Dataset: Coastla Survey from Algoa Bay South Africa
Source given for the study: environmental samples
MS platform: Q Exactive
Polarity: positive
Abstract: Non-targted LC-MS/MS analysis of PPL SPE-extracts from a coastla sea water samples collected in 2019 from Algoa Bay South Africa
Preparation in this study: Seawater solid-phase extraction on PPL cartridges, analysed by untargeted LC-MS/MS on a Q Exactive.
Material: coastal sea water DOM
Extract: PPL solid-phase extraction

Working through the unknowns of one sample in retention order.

{"title": 1, "precursor_mz": 227.1249, "precursor_charge": "1+", "rt_seconds": 147, "Mz": [96.081,114.092,151.073,165.088,195.099,209.165], "i": [7,4,14,100,15,8], "annotation": ["","","","C6H9N6+","C7H11N6O+",""]}
Assignment: Tentative composition C8H15N6O2+. Another ion of the same compound would help confirm this.

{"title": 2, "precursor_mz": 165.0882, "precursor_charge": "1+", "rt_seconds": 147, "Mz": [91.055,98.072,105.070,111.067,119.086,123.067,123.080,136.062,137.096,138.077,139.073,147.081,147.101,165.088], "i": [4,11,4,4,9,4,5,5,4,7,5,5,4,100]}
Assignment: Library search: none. No formula scored well. Mass differences fit HCN to 138.077. By mass alone: 138.077 C5H8N5+, 136.062 C5H6N5+, 123.080 C8H11O+, 123.067 C5H7N4+, 111.067 C4H7N4+, 98.072 C4H8N3+, 91.055 C7H7+. Often a marker: 136.062 (protonated adenine), 91.055 (benzyl or tropylium); isomers are possible.

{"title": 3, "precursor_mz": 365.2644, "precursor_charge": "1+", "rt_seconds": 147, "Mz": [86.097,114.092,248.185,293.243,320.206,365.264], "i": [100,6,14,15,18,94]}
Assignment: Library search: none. Candidate ion formulas, none certain: C17H37N2O6+ (74% of fragment height). Assuming C17H37N2O6+: peaks explained: 320.206 C15H30NO6+, 293.243 C14H33N2O4+, 248.185 C12H26NO4+, 114.092 C6H12NO+, 86.097 C5H12N+. Mass differences fit C2H7N to 320.206.

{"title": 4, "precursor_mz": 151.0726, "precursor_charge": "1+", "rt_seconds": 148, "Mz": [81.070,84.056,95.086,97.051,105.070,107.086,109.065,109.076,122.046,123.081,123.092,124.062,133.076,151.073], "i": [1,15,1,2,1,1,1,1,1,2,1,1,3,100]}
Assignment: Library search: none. No formula scored well. By mass alone: 109.076 C6H9N2+, 109.065 C7H9O+, 97.051 C3H5N4+, 95.086 C7H11+.

{"title": 5, "precursor_mz": 195.0988, "precursor_charge": "1+", "rt_seconds": 149, "Mz": [163.073,165.088,177.101], "i": [10,100,4], "annotation": ["C8H12NaO2+","C8H14NaO2+",""]}
Assignment: Tentative composition C9H16NaO3+. This spectrum alone may not be enough to confirm it.

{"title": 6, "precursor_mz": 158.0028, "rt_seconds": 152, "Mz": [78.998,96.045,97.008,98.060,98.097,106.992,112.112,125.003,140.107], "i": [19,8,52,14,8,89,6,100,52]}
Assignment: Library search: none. No formula scored well.

{"title": 7, "precursor_mz": 275.1459, "precursor_charge": "1+", "rt_seconds": 152, "Mz": [151.073,163.073,165.088,181.083,195.099,213.109,225.109], "i": [100,30,52,23,46,6,6], "annotation": ["","C6H7N6+","C6H9N6+","C6H9N6O+","C7H11N6O+","C7H13N6O2+","C8H13N6O2+"]}
Assignment: Tentative composition C9H19N6O4+.
Possible structures for C9H18N6O4 [M+H]+ (probability): COCN(CO)c1nc(N)nc(N(CO)COC)n1 (in silico) 0.09; COCN(COC)c1nc(N)nc(N(CO)CO)n1 0.07; COCNc1nc(NCOC)nc(N(CO)CO)n1 0.04; something else 0.80

{"title": 8, "precursor_mz": 227.1250, "precursor_charge": "1+", "rt_seconds": 153, "Mz": [151.073,163.073,165.088,195.099,209.165], "i": [15,25,100,24,4], "annotation": ["","C6H7N6+","C6H9N6+","C7H11N6O+",""]}
Assignment: Tentative composition C8H15N6O2+. Another ion of the same compound would help confirm this.

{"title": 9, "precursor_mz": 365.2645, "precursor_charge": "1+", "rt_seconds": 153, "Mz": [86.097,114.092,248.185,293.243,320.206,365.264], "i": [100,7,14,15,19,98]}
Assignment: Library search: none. Candidate ion formulas, none certain: C17H37N2O6+ (92% of fragment height). Assuming C17H37N2O6+: peaks explained: 320.206 C15H30NO6+, 293.243 C14H33N2O4+, 248.185 C12H26NO4+, 114.092 C6H12NO+, 86.097 C5H12N+. Mass differences fit C2H7N to 320.206.

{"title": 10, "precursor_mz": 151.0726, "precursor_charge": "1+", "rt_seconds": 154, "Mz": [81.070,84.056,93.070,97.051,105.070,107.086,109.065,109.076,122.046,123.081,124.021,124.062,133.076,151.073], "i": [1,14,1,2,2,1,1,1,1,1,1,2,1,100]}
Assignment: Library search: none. No formula scored well. Mass differences fit HCN to 124.062. By mass alone: 109.076 C6H9N2+, 109.065 C7H9O+, 97.051 C3H5N4+, 84.056 C3H6N3+.

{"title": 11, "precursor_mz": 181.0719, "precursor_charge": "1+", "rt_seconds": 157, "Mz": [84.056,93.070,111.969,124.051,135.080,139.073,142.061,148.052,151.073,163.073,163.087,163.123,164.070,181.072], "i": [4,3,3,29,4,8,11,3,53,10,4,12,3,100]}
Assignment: Likely formula C7H8N4O2 ([M+H]+, ion C7H9N4O2+).

{"title": 12, "precursor_mz": 227.1249, "precursor_charge": "1+", "rt_seconds": 159, "Mz": [151.073,163.073,165.088,195.099,210.142], "i": [16,55,100,34,4], "annotation": ["","C6H7N6+","C6H9N6+","C7H11N6O+",""]}
Assignment: Tentative composition C8H15N6O2+. Another ion of the same compound would help confirm this.

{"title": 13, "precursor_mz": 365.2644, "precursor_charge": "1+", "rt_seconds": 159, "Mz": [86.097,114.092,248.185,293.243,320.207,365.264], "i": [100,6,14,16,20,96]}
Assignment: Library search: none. Candidate ion formulas, none certain: C17H37N2O6+ (91% of fragment height). Assuming C17H37N2O6+: assigned ions: 320.207 C15H30NO6+, 293.243 C14H33N2O4+, 248.185 C12H26NO4+, 114.092 C6H12NO+, 86.097 C5H12N+. Mass differences fit C2H7N to 320.207.

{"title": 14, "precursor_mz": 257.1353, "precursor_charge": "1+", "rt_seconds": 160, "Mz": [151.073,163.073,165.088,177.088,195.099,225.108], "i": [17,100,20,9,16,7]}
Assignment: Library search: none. No formula scored well.

{"title": 15, "precursor_mz": 225.1091, "rt_seconds": 161, "Mz": [91.055,92.058,116.071,119.086,158.117,161.096,163.073,165.089,207.116], "i": [65,81,5,4,6,4,100,16,8], "annotation": ["","","C5H10NO2+","","","","C6H7N6+","C6H9N6+",""]}
Assignment: Tentative composition C8H13N6O2+. Another ion of the same compound would help confirm this.

{"title": 16, "precursor_mz": 195.0988, "precursor_charge": "1+", "rt_seconds": 161, "Mz": [98.072,163.073,165.088], "i": [4,34,100], "annotation": ["","C8H12NaO2+","C8H14NaO2+"]}
Assignment: Tentative composition C9H16NaO3+. This spectrum alone may not be enough to confirm it.

{"title": 17, "precursor_mz": 275.1459, "precursor_charge": "1+", "rt_seconds": 162, "Mz": [151.072,163.072,165.088,177.088,181.083,195.099,207.099,213.109,225.109,239.125], "i": [43,100,21,13,23,25,6,5,24,11], "annotation": ["","","","","C6H9N6O+","C7H11N6O+","C8H11N6O+","C7H13N6O2+","C8H13N6O2+","C9H15N6O2+"]}
Assignment: Tentative composition C9H19N6O4+.
Possible structures for C9H18N6O4 [M+H]+ (probability): COCN(CO)c1nc(N)nc(N(CO)COC)n1 (in silico) 0.09; COCN(COC)c1nc(N)nc(N(CO)CO)n1 0.07; COCNc1nc(NCOC)nc(N(CO)CO)n1 0.04; something else 0.80

{"title": 18, "precursor_mz": 243.1199, "rt_seconds": 162, "Mz": [151.073,163.072,165.088,181.083], "i": [100,29,4,25], "annotation": ["","C6H7N6+","C6H9N6+","C6H9N6O+"]}
Assignment: Tentative composition C8H15N6O3+.

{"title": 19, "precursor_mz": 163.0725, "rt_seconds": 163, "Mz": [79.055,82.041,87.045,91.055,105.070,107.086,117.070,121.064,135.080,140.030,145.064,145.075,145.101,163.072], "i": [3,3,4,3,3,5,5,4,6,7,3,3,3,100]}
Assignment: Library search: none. No formula scored well. By mass alone: 107.086 C8H11+.

{"title": 20, "precursor_mz": 227.1752, "rt_seconds": 165, "Mz": [83.086,100.112,151.073,163.072,165.088,195.099,209.164,227.175], "i": [4,100,7,8,46,9,29,36], "annotation": ["C6H11+","C6H14N+","","","","","C12H21N2O+","precursor"]}
Assignment: Tentatively 1,8-diazacyclotetradecane-2,7-dione, O=C1CCCCC(=O)NCCCCCCN1 (C12H22N2O2, [M+H]+).
Possible structures for C12H22N2O2 [M+H]+ (probability): 1,8-diazacyclotetradecane-2,7-dione, O=C1CCCCC(=O)NCCCCCCN1 0.61; something else 0.39

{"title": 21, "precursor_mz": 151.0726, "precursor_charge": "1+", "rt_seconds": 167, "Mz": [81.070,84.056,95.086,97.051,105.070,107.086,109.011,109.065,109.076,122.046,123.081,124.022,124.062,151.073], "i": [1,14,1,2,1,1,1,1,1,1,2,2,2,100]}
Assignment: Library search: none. No formula scored well. Mass differences fit HCN to 124.062. By mass alone: 109.076 C6H9N2+, 109.065 C7H9O+, 97.051 C3H5N4+, 95.086 C7H11+.

{"title": 22, "precursor_mz": 275.1458, "precursor_charge": "1+", "rt_seconds": 168, "Mz": [151.072,163.072,165.088,177.088,181.083,195.099,207.099,213.109,225.109,239.125], "i": [31,100,14,13,19,19,6,4,24,11], "annotation": ["","","","","C6H9N6O+","C7H11N6O+","C8H11N6O+","C7H13N6O2+","C8H13N6O2+","C9H15N6O2+"]}
Assignment: Tentative composition C9H19N6O4+.
Possible structures for C9H18N6O4 [M+H]+ (probability): COCN(CO)c1nc(N)nc(N(CO)COC)n1 (in silico) 0.09; COCN(COC)c1nc(N)nc(N(CO)CO)n1 0.07; COCNc1nc(NCOC)nc(N(CO)CO)n1 0.04; something else 0.80

{"title": 23, "precursor_mz": 243.1197, "rt_seconds": 168, "Mz": [151.073,163.072,181.083], "i": [100,32,30], "annotation": ["","C6H7N6+","C6H9N6O+"]}
Assignment: Tentative composition C8H15N6O3+.

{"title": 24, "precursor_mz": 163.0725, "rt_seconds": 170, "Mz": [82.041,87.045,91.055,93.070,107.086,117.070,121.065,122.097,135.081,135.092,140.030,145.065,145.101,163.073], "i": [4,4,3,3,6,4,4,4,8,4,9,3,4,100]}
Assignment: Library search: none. No formula scored well. By mass alone: 121.065 C8H9O+, 107.086 C8H11+, 91.055 C7H7+, 87.045 C4H7O2+. Often a marker: 91.055 (benzyl or tropylium); isomers are possible.

{"title": 25, "precursor_mz": 225.1091, "rt_seconds": 170, "Mz": [91.055,92.058,163.073,165.090,181.072,207.117], "i": [32,41,100,16,5,5], "annotation": ["C7H7+","","C8H12NaO2+","C8H14NaO2+","",""]}
Assignment: Tentative composition C10H18NaO4+. This spectrum alone may not be enough to confirm it.

{"title": 26, "precursor_mz": 227.1249, "rt_seconds": 171, "Mz": [100.112,151.073,165.088,195.099,197.114,209.165], "i": [28,78,100,15,5,9], "annotation": ["","","C6H9N6+","C7H11N6O+","C7H13N6O+",""]}
Assignment: Tentative composition C8H15N6O2+. Another ion of the same compound would help confirm this.

{"title": 27, "precursor_mz": 243.1198, "rt_seconds": 174, "Mz": [151.073,163.073,181.083], "i": [100,30,28], "annotation": ["","C6H7N6+","C6H9N6O+"]}
Assignment: Tentative composition C8H15N6O3+.

{"title": 28, "precursor_mz": 227.1248, "precursor_charge": "1+", "rt_seconds": 177, "Mz": [100.112,151.073,165.088,195.099,197.114], "i": [7,78,100,15,5], "annotation": ["","","C6H9N6+","C7H11N6O+","C7H13N6O+"]}
Assignment: Tentative composition C8H15N6O2+. Another ion of the same compound would help confirm this.

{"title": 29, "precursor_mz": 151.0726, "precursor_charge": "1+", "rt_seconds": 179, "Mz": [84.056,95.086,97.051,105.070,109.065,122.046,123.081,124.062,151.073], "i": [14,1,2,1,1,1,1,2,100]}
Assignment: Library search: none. No formula scored well. Mass differences fit HCN to 124.062. By mass alone: 109.065 C7H9O+, 97.051 C3H5N4+, 95.086 C7H11+, 84.056 C3H6N3+.
